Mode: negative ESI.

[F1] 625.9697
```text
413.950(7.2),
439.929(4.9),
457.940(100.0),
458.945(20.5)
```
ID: Reads as inorganic or metal-containing ion. Energy setting: 35.

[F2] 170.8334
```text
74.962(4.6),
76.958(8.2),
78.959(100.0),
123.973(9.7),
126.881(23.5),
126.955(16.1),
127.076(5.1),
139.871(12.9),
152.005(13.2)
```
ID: Reads as inorganic or metal-containing ion. Energy setting: 35.

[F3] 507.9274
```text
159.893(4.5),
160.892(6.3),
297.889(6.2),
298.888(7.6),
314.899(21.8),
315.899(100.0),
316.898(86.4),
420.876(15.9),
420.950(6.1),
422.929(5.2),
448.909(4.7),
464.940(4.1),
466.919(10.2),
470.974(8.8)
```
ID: Reads as inorganic or metal-containing ion. Energy setting: 35.

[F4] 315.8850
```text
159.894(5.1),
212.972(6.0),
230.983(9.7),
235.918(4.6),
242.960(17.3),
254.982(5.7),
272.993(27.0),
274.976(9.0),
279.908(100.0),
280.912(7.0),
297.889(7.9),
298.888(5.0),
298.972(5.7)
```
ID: Reads as inorganic or metal-containing ion. Energy setting: 35.

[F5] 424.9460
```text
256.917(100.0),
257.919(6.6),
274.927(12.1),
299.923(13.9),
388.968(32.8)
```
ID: Reads as inorganic or metal-containing ion. Energy setting: 35.

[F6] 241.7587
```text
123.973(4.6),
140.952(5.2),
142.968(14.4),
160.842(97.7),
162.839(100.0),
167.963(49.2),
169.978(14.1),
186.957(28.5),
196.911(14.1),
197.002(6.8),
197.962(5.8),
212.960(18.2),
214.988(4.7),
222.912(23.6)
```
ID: Reads as inorganic or metal-containing ion. Energy setting: 35.

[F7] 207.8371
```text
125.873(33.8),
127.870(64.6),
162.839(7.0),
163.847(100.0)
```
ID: Reads as inorganic or metal-containing ion. Energy setting: 35.

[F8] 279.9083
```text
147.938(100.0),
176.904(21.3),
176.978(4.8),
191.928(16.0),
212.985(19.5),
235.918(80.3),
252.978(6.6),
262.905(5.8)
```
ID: Reads as inorganic or metal-containing ion. Energy setting: 35.

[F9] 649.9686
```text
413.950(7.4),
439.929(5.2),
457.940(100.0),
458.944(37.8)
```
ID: Reads as inorganic or metal-containing ion. Energy setting: 35.

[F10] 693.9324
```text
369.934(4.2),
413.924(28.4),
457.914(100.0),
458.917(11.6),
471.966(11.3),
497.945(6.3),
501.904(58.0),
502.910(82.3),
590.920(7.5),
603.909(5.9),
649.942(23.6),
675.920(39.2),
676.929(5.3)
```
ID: Reads as inorganic or metal-containing ion. Energy setting: 35.

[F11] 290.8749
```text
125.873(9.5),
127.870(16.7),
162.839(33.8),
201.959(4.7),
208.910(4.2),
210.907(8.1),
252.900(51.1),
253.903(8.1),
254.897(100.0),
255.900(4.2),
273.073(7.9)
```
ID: Reads as inorganic or metal-containing ion. Energy setting: 35.

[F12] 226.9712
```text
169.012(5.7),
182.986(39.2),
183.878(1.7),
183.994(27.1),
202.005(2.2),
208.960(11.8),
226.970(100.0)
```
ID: Reads as inorganic or metal-containing ion. Energy setting: 35.

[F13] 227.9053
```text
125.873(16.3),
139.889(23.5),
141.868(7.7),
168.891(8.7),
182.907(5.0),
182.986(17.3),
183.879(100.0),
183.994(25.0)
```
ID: Reads as inorganic or metal-containing ion. Energy setting: 35.

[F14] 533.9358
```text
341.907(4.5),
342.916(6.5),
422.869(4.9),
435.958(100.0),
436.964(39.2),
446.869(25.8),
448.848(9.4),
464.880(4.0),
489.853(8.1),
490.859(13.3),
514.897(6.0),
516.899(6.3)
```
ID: Reads as inorganic or metal-containing ion. Energy setting: 35.

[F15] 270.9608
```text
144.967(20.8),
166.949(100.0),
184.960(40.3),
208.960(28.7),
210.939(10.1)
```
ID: Reads as inorganic or metal-containing ion. Energy setting: 35.

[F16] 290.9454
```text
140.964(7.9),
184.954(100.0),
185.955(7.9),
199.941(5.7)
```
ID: Reads as inorganic or metal-containing ion. Energy setting: 35.

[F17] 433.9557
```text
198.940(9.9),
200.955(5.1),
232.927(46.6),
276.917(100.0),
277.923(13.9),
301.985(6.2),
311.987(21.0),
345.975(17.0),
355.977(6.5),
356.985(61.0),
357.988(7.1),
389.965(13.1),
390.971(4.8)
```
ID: Reads as inorganic or metal-containing ion. Energy setting: 35.

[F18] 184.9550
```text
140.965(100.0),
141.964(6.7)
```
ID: Reads as inorganic or metal-containing ion. Energy setting: 35.

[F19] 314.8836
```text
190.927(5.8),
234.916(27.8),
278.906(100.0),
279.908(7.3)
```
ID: Tentative composition C8H6BrCl2O4-. Energy setting: 35.
Annotated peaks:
278.906 = C8H5BrClO4- loss of HCl
234.916 = C7H5BrClO2- loss of CHClO2
190.927 = C6H5BrCl-

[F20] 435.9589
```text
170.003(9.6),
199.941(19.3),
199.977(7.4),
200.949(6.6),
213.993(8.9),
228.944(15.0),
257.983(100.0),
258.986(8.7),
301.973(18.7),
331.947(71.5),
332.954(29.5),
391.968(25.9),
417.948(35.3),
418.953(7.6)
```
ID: Reads as inorganic or metal-containing ion. Energy setting: 35.

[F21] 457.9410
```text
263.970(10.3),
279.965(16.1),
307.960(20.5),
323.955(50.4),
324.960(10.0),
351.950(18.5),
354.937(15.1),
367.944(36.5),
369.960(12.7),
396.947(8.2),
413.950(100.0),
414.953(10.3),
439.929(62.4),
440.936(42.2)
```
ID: Tentative composition C16H10Cl3F3NO3S-. Energy setting: 35.
Annotated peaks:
439.929 = C16H8Cl3F3NO2S- loss of H2O
413.950 = C15H10Cl3F3NOS- loss of CO2
369.960 = C16H8Cl3FNO2- loss of H2F2OS
367.944 = C16H6Cl3FNO2- loss of H4F2OS
354.937 = C16H4Cl2F3S-
351.950 = C16H6Cl3FNO-
323.955 = C15H6Cl3FN-
279.965 = C9H5ClF2NO3S-
263.970 = C9H5ClF2NO2S-

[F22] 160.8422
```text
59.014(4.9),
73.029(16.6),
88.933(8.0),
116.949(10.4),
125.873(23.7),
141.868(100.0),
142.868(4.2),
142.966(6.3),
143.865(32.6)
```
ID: Reads as inorganic or metal-containing ion. Energy setting: 35.

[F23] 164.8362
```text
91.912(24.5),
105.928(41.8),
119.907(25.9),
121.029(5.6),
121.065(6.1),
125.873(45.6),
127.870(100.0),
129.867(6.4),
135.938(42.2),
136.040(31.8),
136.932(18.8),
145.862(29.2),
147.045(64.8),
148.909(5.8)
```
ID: Reads as inorganic or metal-containing ion. Energy setting: 35.

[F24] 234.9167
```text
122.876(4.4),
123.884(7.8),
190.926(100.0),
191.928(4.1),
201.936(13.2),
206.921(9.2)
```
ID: Reads as inorganic or metal-containing ion. Energy setting: 35.

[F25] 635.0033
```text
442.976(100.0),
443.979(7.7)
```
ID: Reads as inorganic or metal-containing ion. Energy setting: 35.

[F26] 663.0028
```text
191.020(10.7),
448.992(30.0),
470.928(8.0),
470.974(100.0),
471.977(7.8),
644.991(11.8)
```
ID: Reads as inorganic or metal-containing ion. Energy setting: 35.

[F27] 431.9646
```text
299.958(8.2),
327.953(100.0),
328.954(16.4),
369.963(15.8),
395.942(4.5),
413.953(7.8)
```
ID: Reads as inorganic or metal-containing ion. Energy setting: 35.

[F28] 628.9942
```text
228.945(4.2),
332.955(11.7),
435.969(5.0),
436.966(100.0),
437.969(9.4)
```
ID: Reads as inorganic or metal-containing ion. Energy setting: 35.

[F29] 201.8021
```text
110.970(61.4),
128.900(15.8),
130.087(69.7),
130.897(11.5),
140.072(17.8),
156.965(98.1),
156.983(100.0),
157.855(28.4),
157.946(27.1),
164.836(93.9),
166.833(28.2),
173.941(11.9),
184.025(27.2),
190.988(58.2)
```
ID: Reads as inorganic or metal-containing ion. Energy setting: 35.
